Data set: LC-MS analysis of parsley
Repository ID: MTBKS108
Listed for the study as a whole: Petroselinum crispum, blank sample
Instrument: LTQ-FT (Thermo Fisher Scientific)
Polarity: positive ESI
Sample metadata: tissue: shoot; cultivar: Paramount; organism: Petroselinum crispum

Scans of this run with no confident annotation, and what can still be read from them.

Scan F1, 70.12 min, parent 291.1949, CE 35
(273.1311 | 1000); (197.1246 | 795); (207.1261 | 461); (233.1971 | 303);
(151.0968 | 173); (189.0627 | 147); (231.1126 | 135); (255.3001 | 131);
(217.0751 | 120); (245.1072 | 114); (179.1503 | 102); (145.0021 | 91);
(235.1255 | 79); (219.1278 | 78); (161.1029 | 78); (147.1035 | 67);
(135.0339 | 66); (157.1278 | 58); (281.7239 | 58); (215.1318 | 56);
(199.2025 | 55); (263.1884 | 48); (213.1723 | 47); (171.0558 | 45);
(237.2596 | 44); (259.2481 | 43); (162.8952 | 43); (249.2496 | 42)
Ion formula C18H27O3+; adduct and structure open. This scan alone may not settle the call. Some main peaks are unassigned, so the spectrum may be mixed.

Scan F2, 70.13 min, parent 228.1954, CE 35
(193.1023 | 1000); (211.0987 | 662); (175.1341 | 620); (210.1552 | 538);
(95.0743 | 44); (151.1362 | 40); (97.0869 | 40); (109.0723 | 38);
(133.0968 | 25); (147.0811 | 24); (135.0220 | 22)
Best ion formula, uncertain: C13H26NO2+. This scan alone may not settle the call. Some main peaks are unassigned, so the spectrum may be mixed.

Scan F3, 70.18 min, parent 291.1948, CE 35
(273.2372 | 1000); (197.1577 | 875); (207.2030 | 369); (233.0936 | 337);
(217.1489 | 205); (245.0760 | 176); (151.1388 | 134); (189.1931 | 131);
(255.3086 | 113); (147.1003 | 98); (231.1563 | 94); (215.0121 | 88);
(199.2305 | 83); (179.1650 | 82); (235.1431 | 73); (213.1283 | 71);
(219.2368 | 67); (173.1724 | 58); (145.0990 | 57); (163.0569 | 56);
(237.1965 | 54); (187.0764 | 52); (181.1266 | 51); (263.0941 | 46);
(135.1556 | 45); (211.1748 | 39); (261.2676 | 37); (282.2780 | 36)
Ion formula C18H27O3+; adduct and structure open. This scan alone may not settle the call. Some main peaks are unassigned, so the spectrum may be mixed.

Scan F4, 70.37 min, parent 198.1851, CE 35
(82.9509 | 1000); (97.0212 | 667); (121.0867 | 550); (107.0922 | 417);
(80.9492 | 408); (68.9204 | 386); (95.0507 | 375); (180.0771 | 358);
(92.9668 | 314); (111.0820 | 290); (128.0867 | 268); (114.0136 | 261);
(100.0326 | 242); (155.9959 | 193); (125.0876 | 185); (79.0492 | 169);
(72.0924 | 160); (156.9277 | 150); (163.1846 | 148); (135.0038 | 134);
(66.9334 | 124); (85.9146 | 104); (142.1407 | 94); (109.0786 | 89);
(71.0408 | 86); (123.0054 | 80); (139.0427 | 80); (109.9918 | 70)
Best ion formula, uncertain: C12H24NO+. Some main peaks are unassigned, so the spectrum may be mixed.

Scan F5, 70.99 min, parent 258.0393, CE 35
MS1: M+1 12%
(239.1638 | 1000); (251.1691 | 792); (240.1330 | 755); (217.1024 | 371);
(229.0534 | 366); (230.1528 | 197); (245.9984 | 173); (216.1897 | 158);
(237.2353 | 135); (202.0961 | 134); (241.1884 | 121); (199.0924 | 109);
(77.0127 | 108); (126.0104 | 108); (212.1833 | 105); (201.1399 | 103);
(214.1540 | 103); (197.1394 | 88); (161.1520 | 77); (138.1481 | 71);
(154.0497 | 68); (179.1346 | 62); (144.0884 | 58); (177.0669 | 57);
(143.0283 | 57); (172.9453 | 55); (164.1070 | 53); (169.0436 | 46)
No confident formula. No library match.

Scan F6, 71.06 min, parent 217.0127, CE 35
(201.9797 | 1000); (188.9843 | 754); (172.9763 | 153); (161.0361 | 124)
Reads as inorganic or metal-containing ion. Confidence 0.65. The spectrum may be mixed.

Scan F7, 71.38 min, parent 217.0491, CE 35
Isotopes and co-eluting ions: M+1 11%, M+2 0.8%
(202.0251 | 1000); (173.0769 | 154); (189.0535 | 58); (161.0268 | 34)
Best ion formula, uncertain: C12H9O4+. This scan alone may not settle the call. Confidence 0.80.
Candidates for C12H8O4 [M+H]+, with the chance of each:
  Bergapten, COc1c2ccoc2cc2oc(=O)ccc12, p=0.32
  methoxsalen, COc1c2occc2cc2ccc(=O)oc12, p=0.07
  not listed, p=0.61
Peak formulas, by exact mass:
  202.0251 C11H6O4+•

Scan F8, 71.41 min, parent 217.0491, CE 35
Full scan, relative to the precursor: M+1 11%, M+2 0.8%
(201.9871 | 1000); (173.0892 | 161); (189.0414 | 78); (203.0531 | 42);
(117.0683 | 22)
Best ion formula, uncertain: C12H9O4+. This scan alone may not settle the call. Some main peaks are unassigned, so the spectrum may be mixed.

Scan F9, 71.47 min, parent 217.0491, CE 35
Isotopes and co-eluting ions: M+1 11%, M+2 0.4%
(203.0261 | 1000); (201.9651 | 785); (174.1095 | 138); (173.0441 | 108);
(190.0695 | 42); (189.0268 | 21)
Best ion formula, uncertain: C12H9O4+. This scan alone may not settle the call. Some main peaks are unassigned, so the spectrum may be mixed.

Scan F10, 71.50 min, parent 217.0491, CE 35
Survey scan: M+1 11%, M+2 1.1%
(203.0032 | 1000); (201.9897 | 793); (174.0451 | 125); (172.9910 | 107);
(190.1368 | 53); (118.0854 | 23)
Best ion formula, uncertain: C12H9O4+. This scan alone may not settle the call. Some main peaks are unassigned, so the spectrum may be mixed.

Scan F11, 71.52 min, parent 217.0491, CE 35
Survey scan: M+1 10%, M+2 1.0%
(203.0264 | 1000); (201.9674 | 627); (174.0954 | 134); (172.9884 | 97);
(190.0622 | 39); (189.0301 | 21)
Best ion formula, uncertain: C12H9O4+. This scan alone may not settle the call. Some main peaks are unassigned, so the spectrum may be mixed.

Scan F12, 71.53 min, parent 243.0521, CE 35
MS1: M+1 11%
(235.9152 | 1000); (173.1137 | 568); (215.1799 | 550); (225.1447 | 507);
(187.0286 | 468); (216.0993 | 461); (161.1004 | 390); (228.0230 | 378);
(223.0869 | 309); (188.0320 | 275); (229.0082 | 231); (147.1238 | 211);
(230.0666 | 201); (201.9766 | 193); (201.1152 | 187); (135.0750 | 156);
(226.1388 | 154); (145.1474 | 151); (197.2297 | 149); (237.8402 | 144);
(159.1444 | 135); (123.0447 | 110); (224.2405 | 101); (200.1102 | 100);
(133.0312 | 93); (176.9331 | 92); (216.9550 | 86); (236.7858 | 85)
Fragments with one fitting formula: 123.0447 C7H7O2+. No confident formula. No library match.

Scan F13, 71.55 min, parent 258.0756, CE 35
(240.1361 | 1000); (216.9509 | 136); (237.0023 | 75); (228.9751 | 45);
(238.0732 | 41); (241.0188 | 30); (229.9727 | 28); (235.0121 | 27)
Best ion formula, uncertain: C14H12NO4+. This ion alone may not settle the call. Some main peaks are unassigned, so the spectrum may be mixed. The spectrum may be mixed.

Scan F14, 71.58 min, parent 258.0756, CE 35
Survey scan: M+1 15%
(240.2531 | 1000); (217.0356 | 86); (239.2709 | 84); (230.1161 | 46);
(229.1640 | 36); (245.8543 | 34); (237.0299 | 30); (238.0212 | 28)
Best ion formula, uncertain: C14H12NO4+. This ion alone may not settle the call. Some main peaks are unassigned, so the spectrum may be mixed.

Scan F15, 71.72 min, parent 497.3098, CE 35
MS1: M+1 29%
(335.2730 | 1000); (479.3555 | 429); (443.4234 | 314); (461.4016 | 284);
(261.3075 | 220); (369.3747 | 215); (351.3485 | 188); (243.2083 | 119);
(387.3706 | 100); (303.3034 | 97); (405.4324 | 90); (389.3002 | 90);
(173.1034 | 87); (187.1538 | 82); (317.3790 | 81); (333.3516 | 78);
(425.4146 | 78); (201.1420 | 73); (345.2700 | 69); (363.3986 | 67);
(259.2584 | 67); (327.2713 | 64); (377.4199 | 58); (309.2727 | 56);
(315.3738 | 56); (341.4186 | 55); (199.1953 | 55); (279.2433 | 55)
Fragments with one fitting formula: 173.1034 C6H13N4O2+. No confident formula. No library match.

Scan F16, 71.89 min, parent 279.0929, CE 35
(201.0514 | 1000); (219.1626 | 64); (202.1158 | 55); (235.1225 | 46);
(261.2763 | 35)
[M+H]+ of C18H15OP; best candidate, uncertain: Triphenylphosphine oxide, O=P(c1ccccc1)(c1ccccc1)c1ccccc1. Some main peaks are unassigned, so the spectrum may be mixed.

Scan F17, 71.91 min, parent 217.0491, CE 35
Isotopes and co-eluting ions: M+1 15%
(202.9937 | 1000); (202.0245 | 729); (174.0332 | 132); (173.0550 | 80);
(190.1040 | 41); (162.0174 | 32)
Best ion formula, uncertain: C12H9O4+. This spectrum alone may not be enough to confirm it. Some main peaks are unassigned, so the spectrum may be mixed.

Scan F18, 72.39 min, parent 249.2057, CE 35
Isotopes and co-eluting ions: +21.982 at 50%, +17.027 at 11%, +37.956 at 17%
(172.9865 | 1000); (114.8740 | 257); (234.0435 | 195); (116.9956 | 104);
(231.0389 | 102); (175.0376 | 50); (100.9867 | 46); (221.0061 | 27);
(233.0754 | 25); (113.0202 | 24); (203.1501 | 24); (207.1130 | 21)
Reads as inorganic or metal-containing ion. This scan alone may not settle the call. Confidence 0.78.

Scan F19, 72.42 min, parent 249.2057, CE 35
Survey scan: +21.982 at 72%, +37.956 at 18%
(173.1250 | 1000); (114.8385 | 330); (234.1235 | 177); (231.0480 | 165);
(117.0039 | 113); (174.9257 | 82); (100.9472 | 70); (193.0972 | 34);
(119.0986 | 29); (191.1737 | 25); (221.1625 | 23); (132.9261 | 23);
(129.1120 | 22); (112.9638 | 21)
Reads as inorganic or metal-containing ion. This scan alone may not settle the call. Confidence 0.78.
